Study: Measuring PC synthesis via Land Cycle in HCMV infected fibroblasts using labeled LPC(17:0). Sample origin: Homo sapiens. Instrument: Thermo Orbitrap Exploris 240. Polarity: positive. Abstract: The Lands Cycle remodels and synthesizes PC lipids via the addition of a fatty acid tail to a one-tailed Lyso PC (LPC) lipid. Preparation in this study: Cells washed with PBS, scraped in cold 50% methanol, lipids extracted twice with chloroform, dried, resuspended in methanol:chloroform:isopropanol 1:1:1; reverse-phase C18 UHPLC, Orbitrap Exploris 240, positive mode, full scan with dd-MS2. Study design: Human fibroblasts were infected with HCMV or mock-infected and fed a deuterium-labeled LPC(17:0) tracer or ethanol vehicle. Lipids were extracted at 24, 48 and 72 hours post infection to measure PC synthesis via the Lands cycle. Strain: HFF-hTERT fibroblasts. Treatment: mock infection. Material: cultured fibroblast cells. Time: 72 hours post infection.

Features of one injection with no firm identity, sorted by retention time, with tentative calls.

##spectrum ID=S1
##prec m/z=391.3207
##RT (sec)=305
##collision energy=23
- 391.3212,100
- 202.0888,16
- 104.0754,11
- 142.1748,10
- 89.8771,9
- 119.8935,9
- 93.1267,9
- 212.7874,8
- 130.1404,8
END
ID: Tentative composition C25H43O3+. This scan alone may not settle the call. The spectrum may be mixed.

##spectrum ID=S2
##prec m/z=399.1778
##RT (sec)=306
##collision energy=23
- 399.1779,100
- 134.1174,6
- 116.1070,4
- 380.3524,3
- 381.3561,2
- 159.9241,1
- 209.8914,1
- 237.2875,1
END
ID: Unknown.

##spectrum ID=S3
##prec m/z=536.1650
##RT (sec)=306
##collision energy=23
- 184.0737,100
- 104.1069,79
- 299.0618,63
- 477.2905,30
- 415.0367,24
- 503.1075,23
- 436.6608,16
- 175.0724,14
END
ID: Reads as siloxane background ion. This scan alone may not settle the call. The spectrum may be mixed.

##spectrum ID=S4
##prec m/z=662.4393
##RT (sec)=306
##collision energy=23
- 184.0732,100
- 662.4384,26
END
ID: Tentative composition C34H65NO9P+.

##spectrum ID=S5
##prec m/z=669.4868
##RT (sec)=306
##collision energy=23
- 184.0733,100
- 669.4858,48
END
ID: Candidate ion formulas, none certain: C45H65O4+ 0.11.

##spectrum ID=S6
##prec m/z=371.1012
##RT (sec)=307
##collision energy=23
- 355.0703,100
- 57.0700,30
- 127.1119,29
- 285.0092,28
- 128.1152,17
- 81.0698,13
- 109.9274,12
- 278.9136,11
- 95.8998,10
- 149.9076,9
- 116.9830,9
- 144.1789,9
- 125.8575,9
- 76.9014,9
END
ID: Reads as siloxane background ion. This scan alone may not settle the call.

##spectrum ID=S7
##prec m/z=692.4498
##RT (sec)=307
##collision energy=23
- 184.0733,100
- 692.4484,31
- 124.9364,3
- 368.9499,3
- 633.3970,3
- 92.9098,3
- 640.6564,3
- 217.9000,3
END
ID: C35H67NO10P+; most likely C35H66NO10P as [M+H]+. No structure assigned.

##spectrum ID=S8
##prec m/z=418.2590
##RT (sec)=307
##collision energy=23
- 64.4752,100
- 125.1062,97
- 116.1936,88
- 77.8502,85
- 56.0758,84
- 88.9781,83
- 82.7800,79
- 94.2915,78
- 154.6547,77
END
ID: Tentative composition C24H36NO5+. Another ion of the same compound would help confirm this. Some main peaks are unassigned, so the spectrum may be mixed.

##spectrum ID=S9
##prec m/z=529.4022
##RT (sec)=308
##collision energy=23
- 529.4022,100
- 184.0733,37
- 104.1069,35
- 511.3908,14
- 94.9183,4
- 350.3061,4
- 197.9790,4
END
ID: Losses from the precursor: H2O to 511.3908.

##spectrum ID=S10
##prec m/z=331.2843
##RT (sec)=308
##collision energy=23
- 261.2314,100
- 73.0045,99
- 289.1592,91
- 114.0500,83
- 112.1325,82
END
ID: Ion formula C19H39O4+; adduct and structure open. Another ion of the same compound would help confirm this. Some main peaks are unassigned, so the spectrum may be mixed.

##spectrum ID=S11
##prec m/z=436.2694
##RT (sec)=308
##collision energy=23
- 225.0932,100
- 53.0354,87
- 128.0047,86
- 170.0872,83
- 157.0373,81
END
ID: Tentative composition C24H38NO6+. This scan alone may not settle the call. Some main peaks are unassigned, so the spectrum may be mixed.

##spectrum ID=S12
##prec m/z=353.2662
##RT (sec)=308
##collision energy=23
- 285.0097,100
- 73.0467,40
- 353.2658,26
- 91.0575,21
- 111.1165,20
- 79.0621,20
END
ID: Reads as siloxane background ion. This scan alone may not settle the call.

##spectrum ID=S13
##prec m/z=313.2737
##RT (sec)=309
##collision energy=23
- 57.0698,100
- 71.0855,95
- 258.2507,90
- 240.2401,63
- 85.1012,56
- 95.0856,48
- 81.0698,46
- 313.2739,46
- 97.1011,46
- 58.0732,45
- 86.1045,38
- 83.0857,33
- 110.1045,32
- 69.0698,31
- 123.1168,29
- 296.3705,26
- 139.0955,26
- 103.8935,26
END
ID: Assigned ions: 97.1011 C7H13+, 95.0856 C7H11+, 85.1012 C6H13+, 81.0698 C6H9+, 71.0855 C5H11+, 57.0698 C4H9+. Ion formula C19H37O3+; adduct and structure open.

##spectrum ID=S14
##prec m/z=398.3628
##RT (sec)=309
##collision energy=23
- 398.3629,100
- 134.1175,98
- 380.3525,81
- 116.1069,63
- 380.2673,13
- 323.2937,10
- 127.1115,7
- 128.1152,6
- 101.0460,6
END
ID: Losses from the precursor: H2O to 380.3525. Assigned ions: 380.3525 C24H46NO2+, 134.1175 C6H16NO2+, 116.1069 C6H14NO+. Tentatively the lipid FA 18:1 amide of diisopropanolamine (C24H47NO3, [M+H]+).

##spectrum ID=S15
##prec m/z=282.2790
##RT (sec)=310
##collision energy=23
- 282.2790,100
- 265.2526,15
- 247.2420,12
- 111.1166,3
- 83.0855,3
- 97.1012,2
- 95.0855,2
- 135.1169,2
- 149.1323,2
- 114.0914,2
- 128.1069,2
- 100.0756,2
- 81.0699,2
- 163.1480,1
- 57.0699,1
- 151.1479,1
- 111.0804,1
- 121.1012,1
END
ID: Losses from the precursor: NH3 to 265.2526, H2O + NH3 to 247.2420. Assigned ions: 265.2526 C18H33O+, 247.2420 C18H31+, 111.1166 C8H15+, 97.1012 C7H13+, 95.0855 C7H11+, 83.0855 C6H11+. Tentatively the lipid FA 18:1 amide (C18H35NO, [M+H]+).

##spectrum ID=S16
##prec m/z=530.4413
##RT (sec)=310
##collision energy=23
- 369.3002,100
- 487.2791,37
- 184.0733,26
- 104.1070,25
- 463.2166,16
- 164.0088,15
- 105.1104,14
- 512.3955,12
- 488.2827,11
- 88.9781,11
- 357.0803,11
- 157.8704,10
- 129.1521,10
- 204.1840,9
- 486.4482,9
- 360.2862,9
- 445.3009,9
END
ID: Tentative composition C30H60NO6+.

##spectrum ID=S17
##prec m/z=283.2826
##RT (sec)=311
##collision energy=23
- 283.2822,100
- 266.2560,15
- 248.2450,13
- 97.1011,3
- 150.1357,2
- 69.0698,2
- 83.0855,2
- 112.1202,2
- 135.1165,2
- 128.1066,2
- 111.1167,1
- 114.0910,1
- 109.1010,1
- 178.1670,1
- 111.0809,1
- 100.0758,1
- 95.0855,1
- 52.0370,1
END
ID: Losses from the precursor: NH3 to 266.2560, H2O + NH3 to 248.2450. Ion formula C18H36NO+; adduct and structure open. What was isolated is the M+1 isotope of that ion.

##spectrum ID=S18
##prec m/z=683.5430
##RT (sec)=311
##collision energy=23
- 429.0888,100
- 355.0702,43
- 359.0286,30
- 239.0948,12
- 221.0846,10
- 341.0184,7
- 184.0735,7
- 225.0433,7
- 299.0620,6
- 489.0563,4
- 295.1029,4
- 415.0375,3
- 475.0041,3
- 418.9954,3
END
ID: Reads as siloxane background ion. The spectrum may be mixed.

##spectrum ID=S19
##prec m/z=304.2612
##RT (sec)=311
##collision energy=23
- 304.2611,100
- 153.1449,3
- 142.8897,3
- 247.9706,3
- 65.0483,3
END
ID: Ion formula C18H35NNaO+; adduct and structure open. Another ion of the same compound would help confirm this.

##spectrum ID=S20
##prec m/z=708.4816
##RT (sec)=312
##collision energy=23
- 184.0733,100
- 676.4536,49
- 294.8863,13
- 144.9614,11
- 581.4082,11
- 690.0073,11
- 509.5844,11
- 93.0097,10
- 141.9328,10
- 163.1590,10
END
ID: Tentative composition C36H71NO10P+. This scan alone may not settle the call.

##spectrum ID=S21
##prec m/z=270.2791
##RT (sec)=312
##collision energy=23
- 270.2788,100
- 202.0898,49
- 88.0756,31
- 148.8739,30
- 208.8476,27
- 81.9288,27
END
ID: Tentative composition C17H36NO+. This scan alone may not settle the call. Some main peaks are unassigned, so the spectrum may be mixed.

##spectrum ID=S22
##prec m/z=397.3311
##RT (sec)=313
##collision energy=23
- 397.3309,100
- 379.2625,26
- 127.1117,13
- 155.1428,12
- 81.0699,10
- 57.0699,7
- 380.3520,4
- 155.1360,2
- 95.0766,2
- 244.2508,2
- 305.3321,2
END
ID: Tentative composition C24H45O4+. This scan alone may not settle the call.
Structure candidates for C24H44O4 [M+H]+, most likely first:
- CCCCC(CC)C(=O)OCC1CCC(COC(=O)C(CC)CCCC)CC1 16%
- CCCCC(CC)C(=O)OC1C(C)(C)C(OC(=O)C(CC)CCCC)C1(C)C 4%
- bis(2-ethylhexyl) cyclohexane-1,2-dicarboxylate, CCCCC(CC)COC(=O)C1CCCCC1C(=O)OCC(CC)CCCC 3%
- not listed 77%

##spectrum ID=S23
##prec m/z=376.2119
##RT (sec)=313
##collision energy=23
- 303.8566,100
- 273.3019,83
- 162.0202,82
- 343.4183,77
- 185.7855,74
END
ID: Tentative composition C21H30NO5+. This scan alone may not settle the call. Some main peaks are unassigned, so the spectrum may be mixed.

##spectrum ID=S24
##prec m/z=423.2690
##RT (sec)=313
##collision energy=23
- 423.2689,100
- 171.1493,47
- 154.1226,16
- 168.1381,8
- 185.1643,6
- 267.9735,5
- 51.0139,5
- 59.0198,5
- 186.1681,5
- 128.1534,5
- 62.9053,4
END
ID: No confident match or formula. The spectrum may be mixed.

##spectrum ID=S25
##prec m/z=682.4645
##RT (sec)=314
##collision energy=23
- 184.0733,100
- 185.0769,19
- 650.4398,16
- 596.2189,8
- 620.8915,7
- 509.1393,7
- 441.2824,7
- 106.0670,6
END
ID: Tentative composition C34H69NO10P+. This scan alone may not settle the call.
Structure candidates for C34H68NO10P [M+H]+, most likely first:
- COCCCCCCCCCCCC(=O)OCC(COP(=O)([O-])OCC[N+](C)(C)C)OC(=O)CCCCCCCCCCCOC 30%
- not listed 70%
